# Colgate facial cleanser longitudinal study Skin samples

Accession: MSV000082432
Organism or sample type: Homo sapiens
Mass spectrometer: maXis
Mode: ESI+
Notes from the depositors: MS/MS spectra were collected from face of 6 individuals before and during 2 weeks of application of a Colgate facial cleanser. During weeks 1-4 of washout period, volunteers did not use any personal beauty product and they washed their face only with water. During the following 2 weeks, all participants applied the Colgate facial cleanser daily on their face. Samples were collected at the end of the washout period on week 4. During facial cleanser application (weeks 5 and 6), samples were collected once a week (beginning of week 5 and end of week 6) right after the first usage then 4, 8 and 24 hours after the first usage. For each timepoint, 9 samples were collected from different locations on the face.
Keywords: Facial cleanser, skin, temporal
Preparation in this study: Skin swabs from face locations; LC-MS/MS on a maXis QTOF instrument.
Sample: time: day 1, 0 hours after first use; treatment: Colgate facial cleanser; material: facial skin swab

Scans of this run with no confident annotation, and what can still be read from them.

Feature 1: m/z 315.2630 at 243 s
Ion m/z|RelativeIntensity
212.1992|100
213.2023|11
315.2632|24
[M+H]+ of C17H34N2O3; best candidate, uncertain: 2-[3-(decanoylamino)propyl-dimethylazaniumyl]acetate, CCCCCCCCCC(=O)NCCC[N+](C)(C)CC(=O)[O-].
Candidates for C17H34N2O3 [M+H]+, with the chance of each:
- 0.68 2-[3-(decanoylamino)propyl-dimethylazaniumyl]acetate, CCCCCCCCCC(=O)NCCC[N+](C)(C)CC(=O)[O-]
- 0.32 not listed

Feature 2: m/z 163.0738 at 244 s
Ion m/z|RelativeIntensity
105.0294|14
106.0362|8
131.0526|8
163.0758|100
Ion formula probably C10H11O2+. A better scan would help confirm this.

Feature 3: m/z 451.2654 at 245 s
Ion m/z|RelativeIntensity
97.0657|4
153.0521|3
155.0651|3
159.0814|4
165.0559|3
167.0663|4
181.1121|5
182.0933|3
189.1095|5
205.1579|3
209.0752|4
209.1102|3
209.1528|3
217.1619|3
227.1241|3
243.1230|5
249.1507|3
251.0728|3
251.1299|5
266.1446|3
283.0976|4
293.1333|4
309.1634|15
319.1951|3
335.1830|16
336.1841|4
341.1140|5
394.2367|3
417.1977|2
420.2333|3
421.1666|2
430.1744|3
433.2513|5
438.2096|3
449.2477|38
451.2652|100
Small ions: 97.0657 C6H9O+.

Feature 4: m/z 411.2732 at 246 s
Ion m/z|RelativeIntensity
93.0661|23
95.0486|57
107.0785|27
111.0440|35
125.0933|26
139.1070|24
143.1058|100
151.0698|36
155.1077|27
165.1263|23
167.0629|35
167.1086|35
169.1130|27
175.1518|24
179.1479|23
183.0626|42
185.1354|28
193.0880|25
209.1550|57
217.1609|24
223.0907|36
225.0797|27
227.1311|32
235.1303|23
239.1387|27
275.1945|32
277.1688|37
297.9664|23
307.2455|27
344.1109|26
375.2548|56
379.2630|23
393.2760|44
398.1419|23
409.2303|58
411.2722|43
Ion formula probably C23H39O6+. Much of the strong signal is not assigned to this ion.

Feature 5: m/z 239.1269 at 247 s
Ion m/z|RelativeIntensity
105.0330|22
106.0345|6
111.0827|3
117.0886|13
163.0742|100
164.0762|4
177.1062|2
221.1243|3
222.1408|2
Likely formula C13H18O4 ([M+H]+, ion C13H19O4+). Likely class: Benzene and substituted derivatives. A better scan would help confirm this.

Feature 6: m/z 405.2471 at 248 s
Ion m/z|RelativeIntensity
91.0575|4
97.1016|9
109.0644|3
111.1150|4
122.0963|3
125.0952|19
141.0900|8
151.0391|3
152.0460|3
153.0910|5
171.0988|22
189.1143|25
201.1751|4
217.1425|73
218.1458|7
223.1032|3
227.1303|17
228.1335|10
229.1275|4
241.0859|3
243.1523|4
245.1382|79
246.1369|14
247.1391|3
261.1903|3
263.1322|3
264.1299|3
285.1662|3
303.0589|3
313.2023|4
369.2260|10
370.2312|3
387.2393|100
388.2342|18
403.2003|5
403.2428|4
Ion formula probably C20H37O8+.

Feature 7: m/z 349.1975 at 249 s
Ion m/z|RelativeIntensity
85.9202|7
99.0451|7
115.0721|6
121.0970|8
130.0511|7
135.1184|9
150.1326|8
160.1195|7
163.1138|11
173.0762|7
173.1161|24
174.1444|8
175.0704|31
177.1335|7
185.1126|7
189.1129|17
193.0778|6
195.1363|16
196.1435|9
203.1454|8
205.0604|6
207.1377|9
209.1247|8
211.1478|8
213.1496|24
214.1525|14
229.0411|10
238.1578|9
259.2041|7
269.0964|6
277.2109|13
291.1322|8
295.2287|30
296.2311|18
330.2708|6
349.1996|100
Ion formula probably C20H29O5+. A better scan would help confirm this.

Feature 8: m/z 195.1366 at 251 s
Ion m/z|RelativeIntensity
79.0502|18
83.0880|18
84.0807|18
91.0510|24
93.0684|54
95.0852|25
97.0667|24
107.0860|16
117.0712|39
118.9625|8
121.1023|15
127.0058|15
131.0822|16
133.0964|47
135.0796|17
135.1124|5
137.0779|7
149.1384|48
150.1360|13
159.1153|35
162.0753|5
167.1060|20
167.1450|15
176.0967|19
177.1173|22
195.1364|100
Mass differences fit C2H4 to 167.1060, 2 H2O to 159.1153. Small ions: 121.1023 C9H13+, 107.0860 C8H11+, 95.0852 C7H11+.

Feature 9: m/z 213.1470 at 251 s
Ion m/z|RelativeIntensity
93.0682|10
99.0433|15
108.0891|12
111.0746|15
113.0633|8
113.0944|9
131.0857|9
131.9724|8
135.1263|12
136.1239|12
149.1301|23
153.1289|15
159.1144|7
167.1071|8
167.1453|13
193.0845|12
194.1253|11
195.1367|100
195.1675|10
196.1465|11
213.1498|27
Ion formula probably C12H21O3+.

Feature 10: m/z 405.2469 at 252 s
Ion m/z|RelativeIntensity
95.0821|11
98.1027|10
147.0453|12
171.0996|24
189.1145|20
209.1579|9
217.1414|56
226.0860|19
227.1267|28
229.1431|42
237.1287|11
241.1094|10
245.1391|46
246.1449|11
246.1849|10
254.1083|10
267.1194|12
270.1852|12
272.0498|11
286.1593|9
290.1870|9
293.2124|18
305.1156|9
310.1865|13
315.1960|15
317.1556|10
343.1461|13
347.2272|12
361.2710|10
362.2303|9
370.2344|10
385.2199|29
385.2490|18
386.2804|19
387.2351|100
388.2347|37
Composition C20H37O8+; not identified further. A better scan would help confirm this.

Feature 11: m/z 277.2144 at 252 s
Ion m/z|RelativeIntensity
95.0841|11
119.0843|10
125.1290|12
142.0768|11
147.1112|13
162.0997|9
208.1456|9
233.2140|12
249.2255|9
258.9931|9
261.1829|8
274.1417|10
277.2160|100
Ion formula probably C18H29O2+. A better scan would help confirm this.

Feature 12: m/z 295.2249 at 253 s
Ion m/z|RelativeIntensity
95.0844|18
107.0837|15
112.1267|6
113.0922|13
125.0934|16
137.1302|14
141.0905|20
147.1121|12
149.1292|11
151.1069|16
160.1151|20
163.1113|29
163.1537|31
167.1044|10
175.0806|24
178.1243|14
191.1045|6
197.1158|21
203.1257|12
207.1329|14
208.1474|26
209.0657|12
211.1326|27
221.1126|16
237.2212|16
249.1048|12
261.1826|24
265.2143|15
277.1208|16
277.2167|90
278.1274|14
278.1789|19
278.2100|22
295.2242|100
Ion formula probably C18H31O3+.

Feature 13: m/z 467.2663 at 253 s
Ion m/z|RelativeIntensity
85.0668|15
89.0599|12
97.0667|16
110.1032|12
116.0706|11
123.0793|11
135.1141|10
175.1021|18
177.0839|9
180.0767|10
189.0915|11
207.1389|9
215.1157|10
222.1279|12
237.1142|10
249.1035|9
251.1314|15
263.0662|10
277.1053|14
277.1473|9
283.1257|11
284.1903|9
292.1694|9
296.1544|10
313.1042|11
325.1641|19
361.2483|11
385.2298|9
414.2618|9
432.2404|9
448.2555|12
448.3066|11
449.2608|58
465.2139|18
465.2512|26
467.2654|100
Small ions: 116.0706 C5H10NO2+, 89.0599 C4H9O2+. Commonly read as 89.0599 (polyethylene glycol unit), though other structures fit.

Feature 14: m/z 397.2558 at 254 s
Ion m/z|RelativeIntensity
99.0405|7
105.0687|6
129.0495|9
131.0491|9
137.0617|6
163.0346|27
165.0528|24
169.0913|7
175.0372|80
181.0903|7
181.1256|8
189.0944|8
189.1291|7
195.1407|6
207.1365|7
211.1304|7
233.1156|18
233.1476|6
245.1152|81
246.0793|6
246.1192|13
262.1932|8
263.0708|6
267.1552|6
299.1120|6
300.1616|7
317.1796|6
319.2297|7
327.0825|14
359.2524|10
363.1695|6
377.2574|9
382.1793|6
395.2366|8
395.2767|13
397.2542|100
Ion formula probably C20H38NaO6+. Another ion of the same compound would help confirm this.

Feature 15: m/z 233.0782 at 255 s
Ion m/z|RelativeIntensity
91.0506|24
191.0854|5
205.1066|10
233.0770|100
Ion formula probably C11H14NaO4+.
Candidates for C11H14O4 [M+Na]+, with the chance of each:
- 0.10 dimethyl tricyclo[2.2.1.02,6]heptane-3,5-dicarboxylate, COC(=O)C1C2CC3C1C3C2C(=O)OC
- 0.90 not listed

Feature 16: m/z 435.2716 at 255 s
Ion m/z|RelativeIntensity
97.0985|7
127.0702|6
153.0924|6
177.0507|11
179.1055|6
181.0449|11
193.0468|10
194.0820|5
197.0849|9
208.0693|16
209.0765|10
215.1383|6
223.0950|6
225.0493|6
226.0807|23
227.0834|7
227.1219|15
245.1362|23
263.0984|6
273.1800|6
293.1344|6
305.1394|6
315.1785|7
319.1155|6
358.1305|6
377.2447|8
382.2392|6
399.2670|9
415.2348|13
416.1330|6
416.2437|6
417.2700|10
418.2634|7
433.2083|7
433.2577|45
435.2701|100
Ion formula probably C25H39O6+. A better scan would help confirm this.
